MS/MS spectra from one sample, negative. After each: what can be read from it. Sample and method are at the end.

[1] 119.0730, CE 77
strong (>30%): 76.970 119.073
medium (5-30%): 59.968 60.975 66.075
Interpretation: Likely inorganic or metal-containing ion. (p = 0.80) The spectrum may be mixed. Elutes at 8.4 min.

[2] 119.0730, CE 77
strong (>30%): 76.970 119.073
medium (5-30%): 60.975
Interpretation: Likely inorganic or metal-containing ion. (p = 0.80) The spectrum may be mixed. Elutes at 8.4 min.

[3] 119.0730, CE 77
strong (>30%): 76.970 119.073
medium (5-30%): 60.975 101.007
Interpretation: Likely inorganic or metal-containing ion. (p = 0.80) The spectrum may be mixed. Elutes at 8.5 min.

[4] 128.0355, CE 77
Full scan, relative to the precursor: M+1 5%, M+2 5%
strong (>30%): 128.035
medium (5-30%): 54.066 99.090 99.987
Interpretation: Ion formula probably C5H6NO3-. Elutes at 8.3 min.

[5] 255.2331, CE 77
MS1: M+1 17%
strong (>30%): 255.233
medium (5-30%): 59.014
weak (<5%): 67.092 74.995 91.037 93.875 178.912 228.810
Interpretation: C16H31O2-; most likely C16H32O2 as [M-H]-. No structure assigned. Elutes at 8.3 min.

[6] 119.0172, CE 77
strong (>30%): 76.970 [CHO2S- (C3H6 lost)] 119.017 [C4H7O2S- precursor]
medium (5-30%): 46.907 60.975 [CHOS- (C3H6O lost)] 101.006 [C4H5OS- (H2O lost)]
Interpretation: Ion formula probably C4H7O2S-. Likely class: Sulfonyls. (p = 0.51) The spectrum may be mixed. Elutes at 8.3 min.

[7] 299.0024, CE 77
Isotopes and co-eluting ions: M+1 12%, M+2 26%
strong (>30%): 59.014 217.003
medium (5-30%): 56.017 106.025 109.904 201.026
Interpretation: Precursor loses H3PO4 to 201.026. No formula scored well. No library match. Elutes at 8.3 min.

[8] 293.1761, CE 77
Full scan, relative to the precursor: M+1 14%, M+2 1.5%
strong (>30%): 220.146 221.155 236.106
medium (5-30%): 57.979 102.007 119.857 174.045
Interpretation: Tentative formulas, best first: C17H25O4- (score 0.85, explains 65%). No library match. Elutes at 8.4 min.

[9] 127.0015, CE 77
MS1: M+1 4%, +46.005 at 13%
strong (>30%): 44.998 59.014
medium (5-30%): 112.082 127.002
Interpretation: Probably not a sample metabolite as such: salt cluster ion, C3H4O4Na-. A better scan would help confirm this. (p = 0.95). Elutes at 8.5 min.

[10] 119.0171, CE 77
strong (>30%): 76.970 [CHO2S- (C3H6 lost)] 119.017 [C4H7O2S- precursor]
medium (5-30%): 59.967 60.975 [CHOS- (C3H6O lost)] 98.096
Interpretation: Ion formula probably C4H7O2S-. Likely class: Sulfonyls. (p = 0.51) The spectrum may be mixed. Elutes at 8.3 min.

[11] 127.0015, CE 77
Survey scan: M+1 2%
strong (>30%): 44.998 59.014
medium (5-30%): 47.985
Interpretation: Probably not a sample metabolite as such: salt cluster ion, C3H4O4Na-. A better scan would help confirm this. (p = 0.95). Elutes at 8.3 min.

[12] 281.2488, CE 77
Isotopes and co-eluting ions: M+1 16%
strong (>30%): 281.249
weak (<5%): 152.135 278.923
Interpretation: Ion formula C18H33O2-; adduct and structure open. A better scan would help confirm this. Elutes at 8.4 min.

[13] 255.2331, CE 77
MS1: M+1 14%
strong (>30%): 255.233 [C16H31O2- precursor]
medium (5-30%): 59.014 [C2H3O2-]
weak (<5%): 93.876
Interpretation: Ion formula C16H31O2-; adduct and structure open. A better scan would help confirm this. (p = 0.94). Elutes at 8.4 min.
Possible structures for C16H32O2 [M-H]- (probability): Tetradecyl acetate, CCCCCCCCCCCCCCOC(C)=O, p=23%; tetradecan-2-yl acetate, CCCCCCCCCCCCC(C)OC(C)=O, p=4%; tetradecan-7-yl acetate, CCCCCCCC(CCCCCC)OC(C)=O, p=3%; tetradecan-6-yl acetate, CCCCCCCCC(CCCCC)OC(C)=O, p=3%; not listed, p=67%

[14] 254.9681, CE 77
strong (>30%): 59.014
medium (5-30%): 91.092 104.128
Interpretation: Probably not a sample metabolite as such: salt cluster ion, C6H9O6K2-. A better scan would help confirm this. (p = 0.95) The spectrum may be mixed. Elutes at 8.3 min.

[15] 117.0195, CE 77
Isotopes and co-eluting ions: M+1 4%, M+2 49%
strong (>30%): 73.030 [C3H5O2- (CO2 lost)] 117.020 [C4H5O4- precursor]
medium (5-30%): 99.009 [C4H3O3- (H2O lost)]
Interpretation: [M-H]- of C4H6O4; best candidate, uncertain: Succinic acid, O=C(O)CCC(=O)O. (p = 0.50). Elutes at 8.4 min.
Possible structures for C4H6O4 [M-H]- (probability): Succinic acid, O=C(O)CCC(=O)O, p=50%; not listed, p=50%

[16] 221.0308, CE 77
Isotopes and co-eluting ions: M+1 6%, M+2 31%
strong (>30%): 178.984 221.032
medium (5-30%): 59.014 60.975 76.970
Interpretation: Likely inorganic or metal-containing ion. (p = 0.80). Elutes at 8.3 min.

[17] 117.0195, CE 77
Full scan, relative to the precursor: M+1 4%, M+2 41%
strong (>30%): 73.030 [C3H5O2- (CO2 lost)] 117.020 [C4H5O4- precursor]
medium (5-30%): 99.009 [C4H3O3- (H2O lost)]
Interpretation: [M-H]- of C4H6O4; best candidate, uncertain: Succinic acid, O=C(O)CCC(=O)O. (p = 0.50). Elutes at 8.4 min.
Possible structures for C4H6O4 [M-H]- (probability): Succinic acid, O=C(O)CCC(=O)O, p=50%; not listed, p=50%

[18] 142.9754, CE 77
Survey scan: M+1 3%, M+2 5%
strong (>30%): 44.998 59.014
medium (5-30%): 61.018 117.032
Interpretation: Probably not a sample metabolite as such: salt cluster ion, C3H4O4K-. (p = 0.97). Elutes at 8.3 min.

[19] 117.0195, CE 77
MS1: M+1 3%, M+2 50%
strong (>30%): 73.030 [C3H5O2- (CO2 lost)]
medium (5-30%): 71.050 117.020 [C4H5O4- precursor]
Interpretation: [M-H]- of C4H6O4, probably Succinic acid, O=C(O)CCC(=O)O. (p = 0.77). Elutes at 8.3 min.
Possible structures for C4H6O4 [M-H]- (probability): Succinic acid, O=C(O)CCC(=O)O, p=77%; not listed, p=23%

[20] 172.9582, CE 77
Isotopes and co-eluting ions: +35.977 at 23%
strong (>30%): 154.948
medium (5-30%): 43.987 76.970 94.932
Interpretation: Likely inorganic or metal-containing ion. (p = 0.65). Elutes at 8.5 min.

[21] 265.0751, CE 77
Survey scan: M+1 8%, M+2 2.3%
strong (>30%): 59.014 [C2H3O2-]
medium (5-30%): 76.912 198.949 215.906
Interpretation: Ion formula probably C10H17O6S-. A better scan would help confirm this. (p = 0.76). Elutes at 8.4 min.

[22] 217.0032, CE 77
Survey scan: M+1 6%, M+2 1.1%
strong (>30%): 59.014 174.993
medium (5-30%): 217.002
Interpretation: Precursor loses C2H2O to 174.993. No formula scored well. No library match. Elutes at 8.3 min.

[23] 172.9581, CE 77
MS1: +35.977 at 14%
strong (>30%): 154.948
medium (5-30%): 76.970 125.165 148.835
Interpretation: Likely inorganic or metal-containing ion. (p = 0.65). Elutes at 8.4 min.

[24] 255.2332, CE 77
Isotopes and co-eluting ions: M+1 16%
strong (>30%): 255.233 [C16H31O2- precursor]
medium (5-30%): 59.014 [C2H3O2-]
weak (<5%): 239.275
Interpretation: Ion formula C16H31O2-; adduct and structure open. A better scan would help confirm this. (p = 0.97). Elutes at 8.4 min.
Possible structures for C16H32O2 [M-H]- (probability): Tetradecyl acetate, CCCCCCCCCCCCCCOC(C)=O, p=26%; tetradecan-2-yl acetate, CCCCCCCCCCCCC(C)OC(C)=O, p=4%; tetradecan-7-yl acetate, CCCCCCCC(CCCCCC)OC(C)=O, p=3%; tetradecan-6-yl acetate, CCCCCCCCC(CCCCC)OC(C)=O, p=3%; not listed, p=64%

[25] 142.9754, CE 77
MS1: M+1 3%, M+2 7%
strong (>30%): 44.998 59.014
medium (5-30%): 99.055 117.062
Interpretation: Probably not a sample metabolite as such: salt cluster ion, C3H4O4K-. (p = 0.97). Elutes at 8.4 min.

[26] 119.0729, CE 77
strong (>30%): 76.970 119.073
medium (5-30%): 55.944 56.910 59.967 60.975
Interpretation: Likely inorganic or metal-containing ion. (p = 0.80) The spectrum may be mixed. Elutes at 8.3 min.

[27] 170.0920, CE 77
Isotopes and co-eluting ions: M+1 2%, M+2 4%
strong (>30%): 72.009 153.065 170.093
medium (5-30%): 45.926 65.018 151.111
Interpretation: Precursor loses NH3 to 153.065. No formula scored well. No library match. Elutes at 8.4 min.

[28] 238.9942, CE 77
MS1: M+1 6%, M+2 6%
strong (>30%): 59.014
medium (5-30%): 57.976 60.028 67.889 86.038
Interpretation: Probably not a sample metabolite as such: salt cluster ion, C4H9O8PNa-. A better scan would help confirm this. (p = 0.95). Elutes at 8.3 min.

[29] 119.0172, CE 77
strong (>30%): 76.970 [CHO2S- (C3H6 lost)] 119.017 [C4H7O2S- precursor]
medium (5-30%): 60.975 [CHOS- (C3H6O lost)] 96.973
Interpretation: Ion formula probably C4H7O2S-. (p = 0.50) The spectrum may be mixed. Elutes at 8.4 min.
Possible structures for C4H8O2S [M-H]- (probability): Allyl methyl sulfone, C=CCS(C)(=O)=O, p=11%; not listed, p=89%

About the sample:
Source: Escherichia coli
Acquired on: Thermo Orbitrap Exploris 240
This injection: time: 0 h; strain: clinical isolate; treatment: untreated growth control; material: bacterial cell pellet
Dataset: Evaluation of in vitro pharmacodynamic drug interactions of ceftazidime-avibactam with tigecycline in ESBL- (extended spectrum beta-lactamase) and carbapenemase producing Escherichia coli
